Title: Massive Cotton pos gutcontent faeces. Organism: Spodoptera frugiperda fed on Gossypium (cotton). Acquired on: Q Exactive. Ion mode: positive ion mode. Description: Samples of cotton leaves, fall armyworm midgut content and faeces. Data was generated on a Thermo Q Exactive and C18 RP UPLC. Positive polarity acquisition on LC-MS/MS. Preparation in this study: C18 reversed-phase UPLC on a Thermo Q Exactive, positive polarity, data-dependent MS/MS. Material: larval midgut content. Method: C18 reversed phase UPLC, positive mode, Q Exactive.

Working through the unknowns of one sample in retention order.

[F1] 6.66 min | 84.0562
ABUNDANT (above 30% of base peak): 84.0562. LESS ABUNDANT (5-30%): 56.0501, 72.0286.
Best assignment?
Tentative composition C3H6N3+.

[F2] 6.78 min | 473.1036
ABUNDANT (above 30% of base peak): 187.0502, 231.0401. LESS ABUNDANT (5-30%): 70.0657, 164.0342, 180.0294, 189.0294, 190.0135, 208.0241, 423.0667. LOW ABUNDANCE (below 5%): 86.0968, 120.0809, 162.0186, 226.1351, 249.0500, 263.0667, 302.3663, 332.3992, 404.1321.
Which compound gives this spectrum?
Ranked ion formulas (unconfirmed): C18H21N2O13+ 0.67. Top candidate: [M+H]+ of C18H20N2O13. Under C18H21N2O13+: main product ions: 423.0667 C17H15N2O11+, 263.0667 C12H11N2O5+, 231.0401 C11H7N2O4+, 208.0241 C9H6NO5+, 189.0294 C9H5N2O3+, 187.0502 C10H7N2O2+, 180.0294 C8H6NO4+, 164.0342 C8H6NO3+, 120.0809 C8H10N+, 86.0968 C5H12N+, 70.0657 C4H8N+.

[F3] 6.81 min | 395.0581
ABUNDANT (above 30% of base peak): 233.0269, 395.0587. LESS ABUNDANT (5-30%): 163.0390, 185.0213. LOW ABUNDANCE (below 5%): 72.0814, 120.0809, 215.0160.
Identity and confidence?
[M+Na]+ of C15H16O11; best candidate, uncertain: 2-O-caffeoylglucaric acid, O=C(C=Cc1ccc(O)c(O)c1)OC(C(=O)O)C(O)C(O)C(O)C(=O)O. Likely class: Organooxygen compounds. Confidence 0.59.
Possible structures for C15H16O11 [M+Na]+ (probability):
  2-O-caffeoylglucaric acid, O=C(C=Cc1ccc(O)c(O)c1)OC(C(=O)O)C(O)C(O)C(O)C(=O)O: 0.59
  O=C(C=Cc1ccc(O)c(O)c1)OC(=O)C(O)C(O)C(O)C(O)C(=O)O: 0.04
  none of these: 0.37
Peak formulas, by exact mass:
  163.0390 C9H7O3+
  185.0213 C9H6NaO3+
  215.0160 C6H8NaO7+
  233.0269 C6H10NaO8+
  395.0587 C15H16NaO11+ (precursor)

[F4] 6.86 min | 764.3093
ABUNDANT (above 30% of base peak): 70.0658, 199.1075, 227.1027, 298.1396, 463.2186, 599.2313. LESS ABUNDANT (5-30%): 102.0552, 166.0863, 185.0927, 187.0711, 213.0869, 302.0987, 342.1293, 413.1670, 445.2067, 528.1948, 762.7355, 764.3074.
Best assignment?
By mass alone: 102.0552 C4H8NO2+, 70.0658 C4H8N+. Possible markers: 70.0658 (proline immonium).

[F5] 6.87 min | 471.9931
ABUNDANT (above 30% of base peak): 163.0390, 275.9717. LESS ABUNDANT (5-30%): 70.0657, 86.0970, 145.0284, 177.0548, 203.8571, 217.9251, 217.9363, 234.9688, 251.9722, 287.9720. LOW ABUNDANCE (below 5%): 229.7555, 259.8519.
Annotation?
By mass alone: 86.0970 C5H12N+, 70.0657 C4H8N+.

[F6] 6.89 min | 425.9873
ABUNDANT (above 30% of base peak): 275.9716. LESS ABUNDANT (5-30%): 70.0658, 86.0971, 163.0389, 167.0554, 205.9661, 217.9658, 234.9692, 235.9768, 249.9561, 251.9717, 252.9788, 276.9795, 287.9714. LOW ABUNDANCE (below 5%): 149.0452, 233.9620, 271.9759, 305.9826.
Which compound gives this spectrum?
Reads as inorganic or metal-containing ion. Confidence 0.80.

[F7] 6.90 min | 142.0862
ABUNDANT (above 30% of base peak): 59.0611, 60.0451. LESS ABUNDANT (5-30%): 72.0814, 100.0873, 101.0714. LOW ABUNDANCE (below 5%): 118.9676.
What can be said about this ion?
Tentative composition C7H12NO2+. Much of the strong signal is not assigned to this ion.

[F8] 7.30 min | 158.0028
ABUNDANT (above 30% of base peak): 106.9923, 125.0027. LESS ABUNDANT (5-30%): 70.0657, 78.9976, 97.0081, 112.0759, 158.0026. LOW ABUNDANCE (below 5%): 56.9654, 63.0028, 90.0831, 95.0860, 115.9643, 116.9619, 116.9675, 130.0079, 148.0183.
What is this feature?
Not annotated.

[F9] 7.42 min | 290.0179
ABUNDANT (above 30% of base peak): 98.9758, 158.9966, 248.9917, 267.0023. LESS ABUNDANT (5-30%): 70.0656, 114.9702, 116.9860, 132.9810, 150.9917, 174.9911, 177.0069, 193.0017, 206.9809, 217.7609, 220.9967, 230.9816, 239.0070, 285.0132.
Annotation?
Reads as metal adduct ion. Confidence 0.81.

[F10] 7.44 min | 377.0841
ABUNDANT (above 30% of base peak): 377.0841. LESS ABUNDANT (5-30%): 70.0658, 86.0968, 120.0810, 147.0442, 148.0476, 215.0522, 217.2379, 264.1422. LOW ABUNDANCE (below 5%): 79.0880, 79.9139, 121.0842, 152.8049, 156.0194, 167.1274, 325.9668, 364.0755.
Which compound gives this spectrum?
By mass alone: 120.0810 C8H10N+, 86.0968 C5H12N+, 70.0658 C4H8N+. Possible markers: 120.0810 (phenylalanine immonium), 86.0968 (leucine or isoleucine immonium), 70.0658 (proline immonium).

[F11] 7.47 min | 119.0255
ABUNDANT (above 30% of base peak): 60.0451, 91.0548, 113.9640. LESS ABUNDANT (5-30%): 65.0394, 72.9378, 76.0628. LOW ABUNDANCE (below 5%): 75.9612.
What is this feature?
No annotation.

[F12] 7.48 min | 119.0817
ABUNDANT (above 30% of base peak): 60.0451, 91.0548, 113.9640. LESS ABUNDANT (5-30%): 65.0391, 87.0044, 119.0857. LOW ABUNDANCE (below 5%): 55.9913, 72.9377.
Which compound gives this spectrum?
Tentative composition C4H11N2O2+.

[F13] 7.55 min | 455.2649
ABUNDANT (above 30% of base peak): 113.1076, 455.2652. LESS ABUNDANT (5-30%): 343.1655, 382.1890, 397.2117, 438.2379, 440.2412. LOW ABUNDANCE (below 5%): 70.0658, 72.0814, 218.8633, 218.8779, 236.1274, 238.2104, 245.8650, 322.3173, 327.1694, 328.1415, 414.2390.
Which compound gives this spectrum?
Tentative composition C25H35N4O4+. Confidence 0.55.
Peak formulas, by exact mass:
  72.0814 C4H10N+
  113.1076 C6H13N2+
  343.1655 C19H23N2O4+
  382.1890 C22H26N2O4+•
  397.2117 C23H29N2O4+ loss of C2H6N2
  414.2390 C23H32N3O4+ loss of C2H3N
  455.2652 C25H35N4O4+ (precursor)

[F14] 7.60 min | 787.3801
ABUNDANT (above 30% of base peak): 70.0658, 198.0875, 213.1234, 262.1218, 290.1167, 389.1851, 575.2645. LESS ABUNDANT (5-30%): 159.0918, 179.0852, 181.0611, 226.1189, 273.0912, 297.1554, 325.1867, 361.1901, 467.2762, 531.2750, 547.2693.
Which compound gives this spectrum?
Tentative composition C37H55N8O9S+. Confidence 0.58.
Peak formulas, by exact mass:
  70.0658 C4H8N+
  159.0918 C10H11N2+
  198.0875 C8H12N3O3+
  213.1234 C10H17N2O3+
  226.1189 C10H16N3O3+

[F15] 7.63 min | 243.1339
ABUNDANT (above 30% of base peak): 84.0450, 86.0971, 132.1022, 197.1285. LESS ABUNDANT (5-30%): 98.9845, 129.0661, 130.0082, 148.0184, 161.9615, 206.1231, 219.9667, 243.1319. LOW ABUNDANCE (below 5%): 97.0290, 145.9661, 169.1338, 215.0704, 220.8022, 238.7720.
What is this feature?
Ion C11H19N2O4+, likely [M+H]+ of C11H18N2O4; structure open. Likely class: Carboxylic acids and derivatives. Confidence 0.81.
Possible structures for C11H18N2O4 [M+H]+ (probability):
  3-(5-butan-2-yl-3,6-dioxopiperazin-2-yl)propanoic acid, CCC(C)C1NC(=O)C(CCC(=O)O)NC1=O: 0.07
  PyroglutamylIsoleucine, CCC(C)C(NC(=O)C1CCC(=O)N1)C(=O)O: 0.06
  Pyroglutamylleucine, CC(C)CC(NC(=O)C1CCC(=O)N1)C(=O)O: 0.05
  none of these: 0.82
Peak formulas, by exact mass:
  84.0450 C4H6NO+
  86.0971 C5H12N+
  97.0290 C5H5O2+
  129.0661 C5H9N2O2+
  132.1022 C6H14NO2+
  169.1338 C9H17N2O+ loss of C2H2O3
  197.1285 C10H17N2O2+ loss of CH2O2
  243.1319 C11H19N2O4+ (precursor)

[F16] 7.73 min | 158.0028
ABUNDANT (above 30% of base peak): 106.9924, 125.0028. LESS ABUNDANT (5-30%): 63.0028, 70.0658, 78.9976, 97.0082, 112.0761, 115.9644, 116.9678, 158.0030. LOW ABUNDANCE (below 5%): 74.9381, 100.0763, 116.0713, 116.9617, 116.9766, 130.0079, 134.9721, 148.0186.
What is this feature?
No confident match or formula.

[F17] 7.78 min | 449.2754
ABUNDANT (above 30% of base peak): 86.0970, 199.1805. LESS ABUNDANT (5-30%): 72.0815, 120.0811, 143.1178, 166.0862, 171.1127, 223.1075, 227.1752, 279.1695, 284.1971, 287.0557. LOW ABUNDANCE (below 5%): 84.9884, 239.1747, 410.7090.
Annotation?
[M+H]+ of C23H36N4O5; a weak lead is CC(C)CC(N)C(=O)NC(CC(C)C)C(=O)NCC(=O)NC(Cc1ccccc1)C(=O)O or something close to it. Likely class: Polypeptides. Confidence 0.52.
Peak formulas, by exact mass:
  72.0815 C4H10N+
  86.0970 C5H12N+
  120.0811 C8H10N+
  143.1178 C7H15N2O+
  166.0862 C9H12NO2+
  171.1127 C8H15N2O2+
  199.1805 C11H23N2O+
  223.1075 C11H15N2O3+
  227.1752 C12H23N2O2+
  284.1971 C14H26N3O3+

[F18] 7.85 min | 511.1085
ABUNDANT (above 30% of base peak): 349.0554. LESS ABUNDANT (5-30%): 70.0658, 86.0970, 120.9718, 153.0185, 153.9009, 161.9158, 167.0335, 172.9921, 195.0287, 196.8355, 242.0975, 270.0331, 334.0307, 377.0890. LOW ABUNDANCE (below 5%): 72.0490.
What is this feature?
Tentative composition C22H23O14+. Confidence 0.75.
Peak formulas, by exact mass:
  153.0185 C7H5O4+
  167.0335 C8H7O4+
  195.0287 C9H7O5+
  349.0554 C16H13O9+
  377.0890 C18H17O9+

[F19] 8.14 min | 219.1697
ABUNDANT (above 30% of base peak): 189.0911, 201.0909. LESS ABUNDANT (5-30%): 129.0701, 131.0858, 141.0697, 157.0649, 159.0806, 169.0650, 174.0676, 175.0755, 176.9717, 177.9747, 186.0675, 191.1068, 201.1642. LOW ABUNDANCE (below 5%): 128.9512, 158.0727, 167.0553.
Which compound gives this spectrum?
No annotation.

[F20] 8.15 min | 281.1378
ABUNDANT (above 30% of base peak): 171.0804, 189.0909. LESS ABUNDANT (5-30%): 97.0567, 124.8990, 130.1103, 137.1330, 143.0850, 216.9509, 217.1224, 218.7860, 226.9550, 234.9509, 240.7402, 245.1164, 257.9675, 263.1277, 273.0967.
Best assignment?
Tentative composition C15H21O5+. Another ion of the same compound would help confirm this. Confidence 0.86.
Peak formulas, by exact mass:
  137.1330 C10H17+
  143.0850 C11H11+
  171.0804 C12H11O+
  189.0909 C12H13O2+ loss of C3H8O3
  217.1224 C14H17O2+ loss of CH2O2 + H2O
  263.1277 C15H19O4+ loss of H2O

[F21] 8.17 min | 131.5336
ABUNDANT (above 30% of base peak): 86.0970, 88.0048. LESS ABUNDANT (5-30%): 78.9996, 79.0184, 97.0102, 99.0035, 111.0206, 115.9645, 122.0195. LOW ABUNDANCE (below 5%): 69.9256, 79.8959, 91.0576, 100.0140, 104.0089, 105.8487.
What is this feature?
Not annotated.

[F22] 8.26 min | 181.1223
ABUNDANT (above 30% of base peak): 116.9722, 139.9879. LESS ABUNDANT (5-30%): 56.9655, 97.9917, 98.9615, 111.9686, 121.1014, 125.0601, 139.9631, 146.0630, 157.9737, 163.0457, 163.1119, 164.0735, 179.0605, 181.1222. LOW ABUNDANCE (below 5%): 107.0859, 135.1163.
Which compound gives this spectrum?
Ion C11H17O2+, likely [M+H]+ of C11H16O2; structure open. Much of the strong signal is not assigned to this ion.

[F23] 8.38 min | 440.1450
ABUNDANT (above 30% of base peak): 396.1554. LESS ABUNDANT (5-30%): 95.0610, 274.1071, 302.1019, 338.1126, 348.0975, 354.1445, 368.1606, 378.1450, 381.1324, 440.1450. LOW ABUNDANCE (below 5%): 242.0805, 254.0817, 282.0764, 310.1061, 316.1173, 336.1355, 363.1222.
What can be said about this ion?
Ranked ion formulas (unconfirmed): C22H22N3O7+ 0.70. Top candidate: [M+H]+ of C22H21N3O7. Under C22H22N3O7+: fragment formulas: 396.1554 C21H22N3O5+, 378.1450 C21H20N3O4+, 368.1606 C20H22N3O4+, 354.1445 C19H20N3O4+, 348.0975 C19H14N3O4+, 302.1019 C16H16NO5+, 274.1071 C15H16NO4+, 95.0610 C5H7N2+. Precursor loses CO2 to 396.1554.

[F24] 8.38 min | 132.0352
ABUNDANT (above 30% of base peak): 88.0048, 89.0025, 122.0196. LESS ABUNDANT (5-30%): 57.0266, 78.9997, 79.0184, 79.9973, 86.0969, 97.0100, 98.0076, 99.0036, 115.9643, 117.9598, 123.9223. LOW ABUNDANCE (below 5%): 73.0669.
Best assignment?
Not annotated.

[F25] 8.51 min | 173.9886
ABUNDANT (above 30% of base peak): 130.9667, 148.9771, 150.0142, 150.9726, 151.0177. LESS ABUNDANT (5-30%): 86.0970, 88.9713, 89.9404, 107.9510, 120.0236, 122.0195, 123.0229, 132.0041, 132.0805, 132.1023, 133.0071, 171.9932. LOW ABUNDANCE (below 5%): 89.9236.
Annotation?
Reads as inorganic or metal-containing ion. Confidence 0.80.
